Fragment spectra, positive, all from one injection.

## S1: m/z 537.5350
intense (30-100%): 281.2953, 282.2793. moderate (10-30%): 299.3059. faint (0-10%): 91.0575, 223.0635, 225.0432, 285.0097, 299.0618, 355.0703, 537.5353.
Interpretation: [M+H]+ of C34H68N2O2; a weak lead is N-[2-(hexadecanoylamino)ethyl]hexadecanamide, CCCCCCCCCCCCCCCC(=O)NCCNC(=O)CCCCCCCCCCCCCCC or something close to it. Class: Fatty Acyls. RT = 11.3 min.
Peak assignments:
- 537.5353 C34H69N2O2+ precursor
- 299.3059 C18H39N2O+
- 282.2793 C18H36NO+
- 281.2953 C18H37N2+
Possible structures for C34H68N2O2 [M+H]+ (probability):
- 0.57 N-[2-(hexadecanoylamino)ethyl]hexadecanamide, CCCCCCCCCCCCCCCC(=O)NCCNC(=O)CCCCCCCCCCCCCCC
- 0.43 something else

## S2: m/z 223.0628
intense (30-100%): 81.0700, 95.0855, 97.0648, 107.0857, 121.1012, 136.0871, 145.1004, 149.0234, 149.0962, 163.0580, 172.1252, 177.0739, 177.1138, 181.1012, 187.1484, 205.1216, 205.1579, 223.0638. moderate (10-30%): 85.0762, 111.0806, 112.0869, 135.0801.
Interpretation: Fragments with one fitting formula: 135.0801 C9H11O+, 111.0806 C7H11O+, 107.0857 C8H11+, 97.0648 C6H9O+, 95.0855 C7H11+, 85.0762 C4H9N2+, 81.0700 C6H9+. RT = 11.3 min

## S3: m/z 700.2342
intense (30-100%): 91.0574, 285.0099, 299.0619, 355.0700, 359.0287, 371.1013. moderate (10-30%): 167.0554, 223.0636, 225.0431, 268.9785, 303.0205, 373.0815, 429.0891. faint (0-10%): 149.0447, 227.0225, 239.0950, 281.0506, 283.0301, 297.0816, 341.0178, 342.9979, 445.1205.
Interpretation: Likely siloxane background ion. RT = 11.3 min

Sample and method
Source given for the study: environmental samples
Mass spectrometer: Q Exactive
Study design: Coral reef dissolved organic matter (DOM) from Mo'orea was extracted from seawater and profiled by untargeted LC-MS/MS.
Material: seawater DOM (PPL extract)
Method: Q Exactive LC-MS/MS, PPL extract
Setting: coral reef, Mo'orea
Dataset: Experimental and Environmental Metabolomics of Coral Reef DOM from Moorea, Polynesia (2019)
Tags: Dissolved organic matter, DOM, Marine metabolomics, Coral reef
